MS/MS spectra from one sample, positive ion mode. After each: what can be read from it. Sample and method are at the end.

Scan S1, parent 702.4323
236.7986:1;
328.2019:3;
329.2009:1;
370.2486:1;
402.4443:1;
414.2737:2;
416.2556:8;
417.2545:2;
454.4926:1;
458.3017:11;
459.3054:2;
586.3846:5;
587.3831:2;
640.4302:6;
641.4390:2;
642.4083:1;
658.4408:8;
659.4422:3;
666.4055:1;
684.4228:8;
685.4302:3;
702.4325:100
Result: Best ion formula, uncertain: C38H60N3O9+. Retention time: 13.7 min.
Peaks:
- 328.2019 = C19H26N3O2+
- 329.2009 = C23H25N2+
- 370.2486 = C22H32N3O2+
- 414.2737 = C24H36N3O3+
- 458.3017 = C26H40N3O4+
- 586.3846 = C33H52N3O6+
- 587.3831 = C37H51N2O4+
- 640.4302 = C37H58N3O6+ loss of CH2O3
- 641.4390 = C37H59N3O6+•
- 642.4083 = C36H56N3O7+ loss of C2H4O2
- 658.4408 = C37H60N3O7+ loss of CO2
- 684.4228 = C38H58N3O8+ loss of H2O
- 685.4302 = C38H59N3O8+•
- 702.4325 = C38H60N3O9+ precursor

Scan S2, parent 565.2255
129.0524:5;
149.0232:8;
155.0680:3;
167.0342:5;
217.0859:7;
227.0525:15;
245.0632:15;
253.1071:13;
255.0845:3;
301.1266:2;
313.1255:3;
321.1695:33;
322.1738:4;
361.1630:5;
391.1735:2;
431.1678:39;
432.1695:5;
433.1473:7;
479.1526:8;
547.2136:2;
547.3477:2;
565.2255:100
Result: Likely formula C26H38O12 ([M+Na]+, ion C26H38NaO12+). Retention time: 13.7 min.
Peaks:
- 129.0524 = C4H10NaO3+
- 149.0232 = C8H5O3+
- 155.0680 = C6H12NaO3+
- 167.0342 = C8H7O4+
- 217.0859 = C13H13O3+
- 227.0525 = C8H12NaO6+
- 245.0632 = C8H14NaO7+
- 253.1071 = C13H17O5+
- 255.0845 = C10H16NaO6+
- 313.1255 = C13H22NaO7+
- 321.1695 = C18H25O5+
- 433.1473 = C20H26NaO9+
- 547.2136 = C26H36NaO11+ loss of H2O
- 565.2255 = C26H38NaO12+ precursor

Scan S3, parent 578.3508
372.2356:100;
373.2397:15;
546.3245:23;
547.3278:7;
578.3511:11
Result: Best ion formula, uncertain: C26H53NNaO11+. This ion alone may not settle the call. Retention time: 13.8 min.
Peaks:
- 372.2356 = C17H35NNaO6+
- 546.3245 = C25H49NNaO10+ loss of CH4O
- 578.3511 = C26H53NNaO11+ precursor

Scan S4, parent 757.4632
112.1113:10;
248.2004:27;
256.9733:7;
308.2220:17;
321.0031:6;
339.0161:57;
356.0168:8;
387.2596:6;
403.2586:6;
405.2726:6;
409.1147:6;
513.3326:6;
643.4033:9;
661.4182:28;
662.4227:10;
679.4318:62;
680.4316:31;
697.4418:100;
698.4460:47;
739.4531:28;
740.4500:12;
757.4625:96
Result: Best ion formula, uncertain: C42H65N2O10+. A better scan would help confirm this. Retention time: 13.8 min.
Peaks:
- 112.1113 = C7H14N+
- 248.2004 = C16H26NO+
- 308.2220 = C18H30NO3+
- 403.2586 = C23H35N2O4+
- 513.3326 = C30H45N2O5+
- 679.4318 = C40H59N2O7+ loss of C2H6O3
- 697.4418 = C40H61N2O8+ loss of C2H4O2
- 739.4531 = C42H63N2O9+ loss of H2O
- 757.4625 = C42H65N2O10+ precursor

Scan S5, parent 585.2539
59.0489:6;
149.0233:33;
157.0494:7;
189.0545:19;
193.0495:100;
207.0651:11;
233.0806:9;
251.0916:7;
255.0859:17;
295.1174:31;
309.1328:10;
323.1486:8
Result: Likely formula C28H40O13 ([M+H]+, ion C28H41O13+). This ion alone may not settle the call. Retention time: 13.9 min.
Peaks:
- 59.0489 = C3H7O+
- 149.0233 = C8H5O3+
- 157.0494 = C7H9O4+
- 189.0545 = C11H9O3+
- 193.0495 = C10H9O4+
- 207.0651 = C11H11O4+
- 233.0806 = C13H13O4+
- 251.0916 = C13H15O5+
- 255.0859 = C12H15O6+
- 295.1174 = C15H19O6+
- 309.1328 = C16H21O6+
- 323.1486 = C17H23O6+

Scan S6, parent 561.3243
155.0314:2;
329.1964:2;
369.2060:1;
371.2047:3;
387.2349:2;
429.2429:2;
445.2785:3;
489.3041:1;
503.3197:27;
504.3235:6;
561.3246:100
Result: Likely formula C26H50O11 ([M+Na]+, ion C26H50NaO11+). Retention time: 13.9 min.
Peaks:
- 155.0314 = C5H8NaO4+
- 329.1964 = C17H29O6+
- 371.2047 = C17H32NaO7+
- 387.2349 = C18H36NaO7+
- 561.3246 = C26H50NaO11+ precursor

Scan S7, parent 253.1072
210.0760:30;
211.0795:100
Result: Composition C13H17O5+; not identified further. A better scan would help confirm this. Some main peaks are unassigned, so the spectrum may be mixed. Retention time: 13.9 min.

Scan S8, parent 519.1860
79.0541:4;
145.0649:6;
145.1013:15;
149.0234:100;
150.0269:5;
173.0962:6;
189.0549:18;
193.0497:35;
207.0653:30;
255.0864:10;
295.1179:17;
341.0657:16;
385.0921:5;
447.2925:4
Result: Best ion formula, uncertain: C26H31O11+. Retention time: 14.0 min.
Peaks:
- 79.0541 = C6H7+
- 145.0649 = C10H9O+
- 145.1013 = C11H13+
- 149.0234 = C8H5O3+
- 173.0962 = C12H13O+
- 189.0549 = C11H9O3+
- 193.0497 = C10H9O4+
- 207.0653 = C11H11O4+
- 255.0864 = C12H15O6+
- 295.1179 = C15H19O6+
- 341.0657 = C18H13O7+
- 385.0921 = C20H17O8+

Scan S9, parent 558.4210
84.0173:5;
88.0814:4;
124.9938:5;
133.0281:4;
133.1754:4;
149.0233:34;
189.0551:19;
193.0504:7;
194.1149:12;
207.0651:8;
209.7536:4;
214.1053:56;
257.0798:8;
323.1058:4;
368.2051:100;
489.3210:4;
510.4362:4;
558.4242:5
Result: Composition C27H60NO10+; not identified further. A better scan would help confirm this. Retention time: 14.0 min.

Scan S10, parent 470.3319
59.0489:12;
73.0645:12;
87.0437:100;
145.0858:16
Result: Best ion formula, uncertain: C22H48NO9+. Retention time: 14.1 min.
Peaks:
- 59.0489 = C3H7O+
- 73.0645 = C4H9O+
- 87.0437 = C4H7O2+
- 145.0858 = C7H13O3+

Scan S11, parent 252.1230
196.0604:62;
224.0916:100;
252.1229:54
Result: [M+H]+ of C13H17NO4, probably CCOC(=O)c1cc(C(=O)OCC)c(C)nc1C. Retention time: 14.1 min.
Ranked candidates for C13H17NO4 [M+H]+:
- CCOC(=O)c1cc(C(=O)OCC)c(C)nc1C 74%
- other 26%
Peaks:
- 196.0604 = C9H10NO4+ loss of C4H8
- 224.0916 = C11H14NO4+ loss of C2H4
- 252.1229 = C13H18NO4+ precursor

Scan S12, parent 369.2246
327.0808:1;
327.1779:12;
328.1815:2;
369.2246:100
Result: Likely formula C18H34O6 ([M+Na]+, ion C18H34NaO6+). Retention time: 14.2 min.
Peaks:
- 327.1779 = C15H28NaO6+ loss of C3H6
- 369.2246 = C18H34NaO6+ precursor

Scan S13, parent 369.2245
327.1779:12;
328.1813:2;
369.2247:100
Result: Likely formula C18H34O6 ([M+Na]+, ion C18H34NaO6+). Retention time: 14.2 min.
Peaks:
- 327.1779 = C15H28NaO6+ loss of C3H6
- 369.2247 = C18H34NaO6+ precursor

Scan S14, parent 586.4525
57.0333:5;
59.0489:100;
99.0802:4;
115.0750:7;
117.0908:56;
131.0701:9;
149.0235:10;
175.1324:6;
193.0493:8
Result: Likely formula C29H60O10 ([M+NH4]+, ion C29H64NO10+). Class: Organooxygen compounds. Retention time: 14.2 min.
Ranked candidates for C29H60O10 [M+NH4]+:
- CCOC(C)COC(C)COC(C)COC(C)COC(C)COC(C)COC(C)COC(C)COC(C)CO 45%
- CCOCC(C)OCC(C)OCC(C)OCC(C)OCC(C)OCC(C)OCC(C)OCC(C)OCC(C)O 24%
- other 31%
Peaks:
- 57.0333 = C3H5O+
- 59.0489 = C3H7O+
- 99.0802 = C6H11O+
- 115.0750 = C6H11O2+
- 117.0908 = C6H13O2+
- 131.0701 = C6H11O3+
- 149.0235 = C8H5O3+
- 175.1324 = C9H19O3+
- 193.0493 = C10H9O4+

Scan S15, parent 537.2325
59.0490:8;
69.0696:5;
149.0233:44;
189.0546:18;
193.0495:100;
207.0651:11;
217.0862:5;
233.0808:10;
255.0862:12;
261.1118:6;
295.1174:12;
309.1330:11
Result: Best ion formula, uncertain: C27H37O11+. Retention time: 14.4 min.
Peaks:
- 59.0490 = C3H7O+
- 69.0696 = C5H9+
- 149.0233 = C8H5O3+
- 189.0546 = C11H9O3+
- 193.0495 = C10H9O4+
- 207.0651 = C11H11O4+
- 217.0862 = C13H13O3+
- 233.0808 = C13H13O4+
- 255.0862 = C12H15O6+
- 261.1118 = C15H17O4+
- 295.1174 = C15H19O6+
- 309.1330 = C16H21O6+

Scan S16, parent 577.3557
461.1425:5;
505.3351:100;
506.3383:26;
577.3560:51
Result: Likely formula C27H54O11 ([M+Na]+, ion C27H54NaO11+). A better scan would help confirm this. Retention time: 14.5 min.
Ranked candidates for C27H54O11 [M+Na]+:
- CC(O)COC(C)COC(C)COC(C)COC(C)COC(C)COC(C)COC(C)COCCC(=O)O 23%
- CCCCCCCCOCCOCCOCCOCCOCCOCCOCCOCCOCCC(=O)O 22%
- other 55%

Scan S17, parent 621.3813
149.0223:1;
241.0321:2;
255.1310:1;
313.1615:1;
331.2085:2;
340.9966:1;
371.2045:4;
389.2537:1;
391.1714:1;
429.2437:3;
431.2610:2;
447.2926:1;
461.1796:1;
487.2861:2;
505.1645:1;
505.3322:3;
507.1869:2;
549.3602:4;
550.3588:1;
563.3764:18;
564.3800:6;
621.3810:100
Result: Best ion formula, uncertain: C29H58NaO12+. Retention time: 14.5 min.
Ranked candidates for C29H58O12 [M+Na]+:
- CC(O)COC(C)COC(C)COC(C)COC(C)COC(C)COC(C)COC(C)COC(C)COCC(=O)O (in silico) 9%
- CC(CO)OCC(C)OCC(C)OCC(C)OCC(C)OCC(C)OCC(C)OCC(C)OCC(C)OCC(=O)O (in silico) 5%
- other 86%
Peaks:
- 149.0223 = C8H5O3+
- 313.1615 = C14H26NaO6+
- 331.2085 = C15H32NaO6+
- 371.2045 = C17H32NaO7+
- 389.2537 = C20H37O7+
- 429.2437 = C20H38NaO8+
- 431.2610 = C20H40NaO8+
- 447.2926 = C21H44NaO8+
- 487.2861 = C23H44NaO9+
- 505.3322 = C24H50NaO9+
- 549.3602 = C26H54NaO10+ loss of C3H4O2
- 621.3810 = C29H58NaO12+ precursor

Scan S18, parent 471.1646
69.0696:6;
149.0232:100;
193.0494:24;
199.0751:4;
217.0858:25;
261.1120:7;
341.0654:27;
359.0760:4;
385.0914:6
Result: Best ion formula, uncertain: C25H27O9+. This ion alone may not settle the call. Retention time: 14.5 min.
Peaks:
- 69.0696 = C5H9+
- 149.0232 = C8H5O3+
- 193.0494 = C10H9O4+
- 199.0751 = C13H11O2+
- 217.0858 = C13H13O3+
- 261.1120 = C15H17O4+
- 341.0654 = C18H13O7+
- 359.0760 = C18H15O8+
- 385.0914 = C20H17O8+ loss of C5H10O

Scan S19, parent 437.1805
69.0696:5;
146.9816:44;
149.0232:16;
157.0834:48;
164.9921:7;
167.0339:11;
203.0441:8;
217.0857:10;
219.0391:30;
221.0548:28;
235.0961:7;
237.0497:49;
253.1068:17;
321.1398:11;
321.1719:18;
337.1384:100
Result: Best ion formula, uncertain: C22H29O9+. A better scan would help confirm this. Some main peaks are unassigned, so the spectrum may be mixed. Retention time: 14.9 min.

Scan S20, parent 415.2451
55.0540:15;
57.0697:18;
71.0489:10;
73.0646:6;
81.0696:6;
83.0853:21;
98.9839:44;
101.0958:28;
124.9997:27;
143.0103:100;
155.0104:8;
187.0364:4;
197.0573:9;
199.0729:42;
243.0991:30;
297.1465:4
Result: Likely formula C18H39O8P ([M+H]+, ion C18H40O8P+). Class: Organic phosphoric acids and derivatives. Retention time: 14.9 min.
Ranked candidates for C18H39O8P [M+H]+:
- bis(2-butoxyethyl) 2-(3-hydroxybutoxy)ethyl phosphate, CCCCOCCOP(=O)(OCCOCCCC)OCCOCCC(C)O 30%
- bis(2-butoxyethyl) 2-(2-hydroxybutoxy)ethyl phosphate, CCCCOCCOP(=O)(OCCOCCCC)OCCOCC(O)CC (in silico) 6%
- bis(2-butoxyethyl) 2-(4-hydroxybutoxy)ethyl phosphate, CCCCOCCOP(=O)(OCCOCCCC)OCCOCCCCO 5%
- bis(2-butoxyethyl) 2-(1-hydroxybutoxy)ethyl phosphate, CCCCOCCOP(=O)(OCCOCCCC)OCCOC(O)CCC 5%
- other 54%
Peaks:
- 55.0540 = C4H7+
- 57.0697 = C4H9+
- 71.0489 = C4H7O+
- 73.0646 = C4H9O+
- 81.0696 = C6H9+
- 83.0853 = C6H11+
- 98.9839 = H4O4P+
- 101.0958 = C6H13O+
- 124.9997 = C2H6O4P+
- 143.0103 = C2H8O5P+
- 155.0104 = C3H8O5P+
- 187.0364 = C4H12O6P+
- 197.0573 = C6H14O5P+
- 199.0729 = C6H16O5P+
- 243.0991 = C8H20O6P+
- 297.1465 = C12H26O6P+

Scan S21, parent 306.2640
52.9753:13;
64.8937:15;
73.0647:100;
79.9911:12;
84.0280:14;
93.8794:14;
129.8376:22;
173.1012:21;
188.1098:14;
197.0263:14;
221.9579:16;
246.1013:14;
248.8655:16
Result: Best ion formula, uncertain: C16H36NO4+. A better scan would help confirm this. Retention time: 14.9 min.

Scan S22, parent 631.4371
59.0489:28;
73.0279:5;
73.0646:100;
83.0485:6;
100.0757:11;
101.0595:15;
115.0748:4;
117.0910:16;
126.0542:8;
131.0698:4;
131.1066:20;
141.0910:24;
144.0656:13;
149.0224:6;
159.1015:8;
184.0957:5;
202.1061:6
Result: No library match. Formula: undetermined. Fragments with one fitting formula: 159.1015 C8H15O3+, 144.0656 C6H10NO3+, 141.0910 C8H13O2+, 131.1066 C7H15O2+, 117.0910 C6H13O2+, 101.0595 C5H9O2+, 100.0757 C5H10NO+, 73.0646 C4H9O+, 73.0279 C3H5O2+, 59.0489 C3H7O+. Retention time: 15.1 min.

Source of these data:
Source given for the study: environmental samples
Acquired on: Q Exactive
Study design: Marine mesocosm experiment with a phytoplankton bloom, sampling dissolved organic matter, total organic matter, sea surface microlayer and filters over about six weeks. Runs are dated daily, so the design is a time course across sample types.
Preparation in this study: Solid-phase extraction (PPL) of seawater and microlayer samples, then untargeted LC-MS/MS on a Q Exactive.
Extract: solid-phase extraction (PPL)
Setting: seaspray mesocosm
Material: filter
Project: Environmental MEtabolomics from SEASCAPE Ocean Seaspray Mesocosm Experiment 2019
